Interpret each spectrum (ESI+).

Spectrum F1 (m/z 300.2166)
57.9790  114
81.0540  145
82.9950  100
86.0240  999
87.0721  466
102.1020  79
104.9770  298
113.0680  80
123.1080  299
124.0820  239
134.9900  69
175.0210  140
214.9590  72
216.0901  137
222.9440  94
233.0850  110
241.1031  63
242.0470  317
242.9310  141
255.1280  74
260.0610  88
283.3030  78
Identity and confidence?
Ion formula probably C16H30NO4+. Some main peaks are unassigned, so the spectrum may be mixed. Elutes at 8.0 min.

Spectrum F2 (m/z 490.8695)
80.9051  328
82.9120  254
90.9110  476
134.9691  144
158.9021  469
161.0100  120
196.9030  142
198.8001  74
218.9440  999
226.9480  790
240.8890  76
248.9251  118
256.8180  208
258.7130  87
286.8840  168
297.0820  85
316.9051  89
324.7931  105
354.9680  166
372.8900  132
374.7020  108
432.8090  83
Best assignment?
Reads as inorganic or metal-containing ion. Elutes at 8.0 min.

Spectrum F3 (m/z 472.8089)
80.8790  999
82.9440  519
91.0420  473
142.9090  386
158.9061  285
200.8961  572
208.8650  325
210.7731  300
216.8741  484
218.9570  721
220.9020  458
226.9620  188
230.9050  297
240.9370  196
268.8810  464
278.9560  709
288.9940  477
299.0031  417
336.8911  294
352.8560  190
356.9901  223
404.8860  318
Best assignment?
Reads as inorganic or metal-containing ion. Elutes at 8.0 min.

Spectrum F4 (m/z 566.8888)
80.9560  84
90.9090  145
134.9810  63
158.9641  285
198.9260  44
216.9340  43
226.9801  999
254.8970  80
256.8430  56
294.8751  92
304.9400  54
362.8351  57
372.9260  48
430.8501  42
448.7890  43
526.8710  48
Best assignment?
Reads as inorganic or metal-containing ion. Elutes at 8.0 min.

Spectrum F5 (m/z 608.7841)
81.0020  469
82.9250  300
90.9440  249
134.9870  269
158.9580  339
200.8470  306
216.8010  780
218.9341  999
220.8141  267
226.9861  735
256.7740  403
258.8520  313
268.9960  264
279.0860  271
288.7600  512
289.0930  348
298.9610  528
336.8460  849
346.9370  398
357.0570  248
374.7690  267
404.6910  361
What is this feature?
Reads as inorganic or metal-containing ion. Elutes at 8.0 min.

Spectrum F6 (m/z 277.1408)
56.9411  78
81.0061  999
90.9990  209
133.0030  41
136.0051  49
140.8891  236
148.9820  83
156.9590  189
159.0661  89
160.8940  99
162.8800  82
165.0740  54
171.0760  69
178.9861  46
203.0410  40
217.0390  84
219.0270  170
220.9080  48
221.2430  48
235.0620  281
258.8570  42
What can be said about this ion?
Ion formula probably C14H22NaO4+. Another ion of the same compound would help confirm this. Some main peaks are unassigned, so the spectrum may be mixed. Elutes at 8.0 min.

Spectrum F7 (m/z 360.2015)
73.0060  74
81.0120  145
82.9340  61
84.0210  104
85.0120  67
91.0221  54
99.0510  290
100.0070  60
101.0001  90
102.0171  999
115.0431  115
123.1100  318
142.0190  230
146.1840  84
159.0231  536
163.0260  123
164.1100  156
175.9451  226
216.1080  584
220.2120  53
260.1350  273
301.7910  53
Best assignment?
Ion formula probably C17H30NO7+. This scan alone may not settle the call. Some main peaks are unassigned, so the spectrum may be mixed. Elutes at 8.0 min.

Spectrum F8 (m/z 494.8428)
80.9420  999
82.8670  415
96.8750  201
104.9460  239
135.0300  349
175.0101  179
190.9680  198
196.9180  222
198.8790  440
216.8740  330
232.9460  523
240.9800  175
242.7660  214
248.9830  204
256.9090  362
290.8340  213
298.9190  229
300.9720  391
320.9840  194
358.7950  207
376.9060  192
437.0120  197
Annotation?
Reads as inorganic or metal-containing ion. Elutes at 8.0 min.

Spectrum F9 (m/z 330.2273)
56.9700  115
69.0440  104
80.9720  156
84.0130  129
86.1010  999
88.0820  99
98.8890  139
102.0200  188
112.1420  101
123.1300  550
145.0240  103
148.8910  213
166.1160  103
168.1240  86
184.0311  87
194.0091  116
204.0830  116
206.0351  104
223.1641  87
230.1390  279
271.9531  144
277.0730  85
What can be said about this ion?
Ion formula probably C17H32NO5+. Some main peaks are unassigned, so the spectrum may be mixed. Elutes at 8.0 min.

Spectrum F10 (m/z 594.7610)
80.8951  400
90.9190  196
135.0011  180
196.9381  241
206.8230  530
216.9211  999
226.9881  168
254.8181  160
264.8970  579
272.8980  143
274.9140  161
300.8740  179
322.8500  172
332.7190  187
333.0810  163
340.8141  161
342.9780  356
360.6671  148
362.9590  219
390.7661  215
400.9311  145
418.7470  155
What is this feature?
Reads as inorganic or metal-containing ion. Elutes at 8.0 min.

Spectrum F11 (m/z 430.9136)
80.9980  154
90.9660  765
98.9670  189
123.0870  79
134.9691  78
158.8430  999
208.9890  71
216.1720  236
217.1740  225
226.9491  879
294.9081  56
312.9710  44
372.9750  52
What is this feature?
Reads as inorganic or metal-containing ion. Elutes at 8.0 min.

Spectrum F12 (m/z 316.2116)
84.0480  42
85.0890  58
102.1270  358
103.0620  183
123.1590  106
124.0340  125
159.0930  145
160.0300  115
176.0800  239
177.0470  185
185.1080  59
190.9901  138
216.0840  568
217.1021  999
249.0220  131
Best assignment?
Ion formula C16H30NO5+; adduct and structure open. This scan alone may not settle the call. Some main peaks are unassigned, so the spectrum may be mixed. Elutes at 8.0 min.

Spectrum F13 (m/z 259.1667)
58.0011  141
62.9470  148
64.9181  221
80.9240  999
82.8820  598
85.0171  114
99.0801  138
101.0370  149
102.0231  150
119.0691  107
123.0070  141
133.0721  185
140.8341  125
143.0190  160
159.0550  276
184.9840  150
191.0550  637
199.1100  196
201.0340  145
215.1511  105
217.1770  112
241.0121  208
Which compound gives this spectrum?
Formula: undetermined. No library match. Elutes at 8.0 min.

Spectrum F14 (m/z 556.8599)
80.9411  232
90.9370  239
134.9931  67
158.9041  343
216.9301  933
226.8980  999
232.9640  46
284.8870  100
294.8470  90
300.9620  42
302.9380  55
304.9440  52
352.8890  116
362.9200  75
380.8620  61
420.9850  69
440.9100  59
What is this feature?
Reads as inorganic or metal-containing ion. Elutes at 8.0 min.

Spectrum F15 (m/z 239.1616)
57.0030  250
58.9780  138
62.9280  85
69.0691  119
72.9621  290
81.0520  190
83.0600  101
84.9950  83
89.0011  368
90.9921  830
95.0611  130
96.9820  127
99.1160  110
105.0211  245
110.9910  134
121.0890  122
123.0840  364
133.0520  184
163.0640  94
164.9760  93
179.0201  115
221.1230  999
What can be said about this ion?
Formula: undetermined. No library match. Elutes at 8.0 min.

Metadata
Organism: Homo sapiens
Mass spectrometer: Orbitrap Eclipse
Method: MS/MS in quadrupole linear ion trap
Material: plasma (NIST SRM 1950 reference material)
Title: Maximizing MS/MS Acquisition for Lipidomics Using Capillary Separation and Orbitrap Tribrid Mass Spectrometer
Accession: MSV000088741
